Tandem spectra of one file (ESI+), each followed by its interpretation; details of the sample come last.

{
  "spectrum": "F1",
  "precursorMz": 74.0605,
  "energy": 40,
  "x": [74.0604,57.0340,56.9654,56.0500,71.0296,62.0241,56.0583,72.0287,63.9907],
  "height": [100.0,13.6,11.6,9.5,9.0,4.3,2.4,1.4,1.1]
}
Likely formula C3H7NO ([M+H]+, ion C3H8NO+). Elutes at 0.9 min.

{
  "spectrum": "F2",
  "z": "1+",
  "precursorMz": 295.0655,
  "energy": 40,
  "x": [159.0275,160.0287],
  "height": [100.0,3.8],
  "label": ["C5H4N4NaO+",""]
}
Ion formula probably C10H8N8NaO2+. Confidence 0.76. Elutes at 0.9 min.

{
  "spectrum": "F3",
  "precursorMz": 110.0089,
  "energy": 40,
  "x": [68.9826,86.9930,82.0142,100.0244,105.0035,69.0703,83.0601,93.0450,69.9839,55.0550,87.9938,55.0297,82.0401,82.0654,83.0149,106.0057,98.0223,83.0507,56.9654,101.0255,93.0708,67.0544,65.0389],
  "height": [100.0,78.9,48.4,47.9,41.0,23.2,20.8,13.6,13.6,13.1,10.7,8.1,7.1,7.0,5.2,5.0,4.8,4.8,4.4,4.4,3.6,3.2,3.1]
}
Reads as magnesium adduct ion (MgC3H4NO2+). Confidence 0.88. Elutes at 0.9 min.

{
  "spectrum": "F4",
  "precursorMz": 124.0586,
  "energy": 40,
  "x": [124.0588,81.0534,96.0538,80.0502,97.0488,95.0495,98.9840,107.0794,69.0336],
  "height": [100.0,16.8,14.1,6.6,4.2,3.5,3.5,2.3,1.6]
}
Ion formula probably C6H7N2O+. The selected precursor is its M+1 isotope peak. Elutes at 0.9 min.

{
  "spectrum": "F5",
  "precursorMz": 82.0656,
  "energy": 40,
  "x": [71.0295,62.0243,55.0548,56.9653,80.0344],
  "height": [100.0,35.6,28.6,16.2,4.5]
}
Mass differences fit HCN to 55.0548. Small ions: 55.0548 C4H7+. Elutes at 0.9 min.

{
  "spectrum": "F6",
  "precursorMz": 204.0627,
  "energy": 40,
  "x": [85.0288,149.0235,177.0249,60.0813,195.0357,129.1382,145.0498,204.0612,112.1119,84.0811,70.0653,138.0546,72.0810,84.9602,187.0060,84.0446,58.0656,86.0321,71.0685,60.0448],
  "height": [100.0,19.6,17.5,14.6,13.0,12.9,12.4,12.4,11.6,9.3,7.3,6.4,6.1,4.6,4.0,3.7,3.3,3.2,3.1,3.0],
  "label": ["C4H5O2+","C8H5O3+ (CH6NNa lost)","","","","","C7H8NNaO+•","C9H11NNaO3+ precursor","","C5H10N+","C4H8N+","C7H8NO2+ (C2H3NaO lost)","","","","","","","",""]
}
Likely Tyrosine, NC(Cc1ccc(O)cc1)C(=O)O (C9H11NO3, [M+Na]+). Class: Carboxylic acids and derivatives. This ion alone may not settle the call. Confidence 0.84. Elutes at 0.9 min.

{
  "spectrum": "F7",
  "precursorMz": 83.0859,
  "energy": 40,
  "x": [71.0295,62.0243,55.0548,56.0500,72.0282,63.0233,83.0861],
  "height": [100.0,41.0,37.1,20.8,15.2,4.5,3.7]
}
Mass differences fit C2H4 to 55.0548. Small ions: 55.0548 C4H7+. The spectrum may be mixed. Elutes at 0.9 min.

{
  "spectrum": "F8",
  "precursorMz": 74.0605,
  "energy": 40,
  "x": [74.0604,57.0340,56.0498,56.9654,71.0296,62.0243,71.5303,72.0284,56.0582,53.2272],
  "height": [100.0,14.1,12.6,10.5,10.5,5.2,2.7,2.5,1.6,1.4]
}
Likely formula C3H7NO ([M+H]+, ion C3H8NO+). Elutes at 1.0 min.

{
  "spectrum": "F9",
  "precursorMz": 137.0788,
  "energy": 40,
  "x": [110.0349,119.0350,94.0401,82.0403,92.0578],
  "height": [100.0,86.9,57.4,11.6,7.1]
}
The ion is C8H10NO+. The selected precursor is its M+1 isotope peak. The spectrum may be mixed. Elutes at 1.0 min.

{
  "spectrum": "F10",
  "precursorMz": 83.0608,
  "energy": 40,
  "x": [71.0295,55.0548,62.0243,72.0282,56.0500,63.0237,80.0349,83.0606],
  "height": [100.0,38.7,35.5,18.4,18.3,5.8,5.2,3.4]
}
Small ions: 56.0500 C3H6N+, 55.0548 C4H7+. The spectrum may be mixed. Elutes at 1.0 min.

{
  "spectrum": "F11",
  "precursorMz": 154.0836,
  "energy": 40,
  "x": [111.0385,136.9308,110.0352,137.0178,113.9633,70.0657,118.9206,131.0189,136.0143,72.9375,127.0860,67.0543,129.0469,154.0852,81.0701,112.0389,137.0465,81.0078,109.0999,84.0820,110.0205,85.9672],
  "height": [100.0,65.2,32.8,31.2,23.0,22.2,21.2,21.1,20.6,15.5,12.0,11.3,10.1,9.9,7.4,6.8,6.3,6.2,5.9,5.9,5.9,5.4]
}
The ion is C6H13NNaO2+. This ion alone may not settle the call. The spectrum may be mixed. Elutes at 1.0 min.

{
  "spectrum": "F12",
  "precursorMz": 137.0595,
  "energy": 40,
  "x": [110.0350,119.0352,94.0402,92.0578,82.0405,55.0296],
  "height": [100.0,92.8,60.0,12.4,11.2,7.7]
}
Ion formula probably C8H9O2+. A better scan would help confirm this. The spectrum may be mixed. Elutes at 1.0 min.

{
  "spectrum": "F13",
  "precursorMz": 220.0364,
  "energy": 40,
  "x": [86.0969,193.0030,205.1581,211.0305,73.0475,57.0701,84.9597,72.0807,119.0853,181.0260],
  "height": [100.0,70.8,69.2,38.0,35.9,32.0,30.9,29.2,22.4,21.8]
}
The ion is C9H11KNO3+. This ion alone may not settle the call. Much of the strong signal is not assigned to this ion. Elutes at 1.0 min.

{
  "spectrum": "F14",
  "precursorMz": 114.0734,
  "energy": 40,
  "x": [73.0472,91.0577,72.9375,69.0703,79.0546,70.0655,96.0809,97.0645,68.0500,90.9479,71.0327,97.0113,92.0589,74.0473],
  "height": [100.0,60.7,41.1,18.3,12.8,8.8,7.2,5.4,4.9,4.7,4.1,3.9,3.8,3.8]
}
Not annotated. Elutes at 1.0 min.

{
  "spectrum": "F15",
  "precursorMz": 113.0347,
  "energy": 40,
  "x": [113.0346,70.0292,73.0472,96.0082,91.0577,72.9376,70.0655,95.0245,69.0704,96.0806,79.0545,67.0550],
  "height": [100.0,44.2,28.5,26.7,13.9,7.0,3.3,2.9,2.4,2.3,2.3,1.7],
  "label": ["C4H5N2O2+ precursor","C3H4NO+ (HNCO lost)","","C4H2NO2+ (NH3 lost)","","","","C4H3N2O+ (H2O lost)","","","",""]
}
Likely Uracil, O=c1cc[nH]c(=O)[nH]1 (C4H4N2O2, [M+H]+). Confidence 0.85. Elutes at 1.0 min.
Structure candidates for C4H4N2O2 [M+H]+, most likely first: Uracil, O=c1cc[nH]c(=O)[nH]1, p=0.85; none of these, p=0.15

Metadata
Species: Homo sapiens
MS platform: Thermo Orbitrap Exploris 120
Preparation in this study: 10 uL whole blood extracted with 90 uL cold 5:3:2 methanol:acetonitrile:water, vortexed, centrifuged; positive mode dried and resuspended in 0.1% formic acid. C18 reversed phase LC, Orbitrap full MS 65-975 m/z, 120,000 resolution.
Material: whole blood
Method: positive ion mode, C18
This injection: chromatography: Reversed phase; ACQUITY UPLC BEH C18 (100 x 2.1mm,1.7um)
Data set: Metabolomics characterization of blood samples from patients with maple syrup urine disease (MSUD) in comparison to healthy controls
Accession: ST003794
